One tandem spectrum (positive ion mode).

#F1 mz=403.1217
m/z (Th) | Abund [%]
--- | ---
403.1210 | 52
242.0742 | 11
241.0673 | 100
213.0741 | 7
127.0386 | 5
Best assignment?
Best ion formula, uncertain: C15H24NaO11+. Retention time: 26 s.
Assigned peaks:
  m/z 403.1210 C15H24NaO11+ (precursor)
  m/z 241.0673 C9H14NaO6+
  m/z 127.0386 C6H7O3+

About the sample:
Source given for the study: food metagenome
Instrument: maXis
Preparation in this study: Standard ethanol extraction; C18 reversed-phase UHPLC on a Bruker maXis Impact, positive-mode LC-MS/MS.
Study design: Untargeted metabolomics of diverse complex food samples, including condiments, sauces, spices and sweeteners, extracted with ethanol. The study is a survey of food chemistry with no designed group comparison.
Sample metadata: extract: ethanol; material: steak crostini bread; method: C18 RP-UHPLC, positive mode, maXis Impact
Dataset: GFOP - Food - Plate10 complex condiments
Keywords: Global FoodOmics, GFOP, food, complex, condiment, metabolome
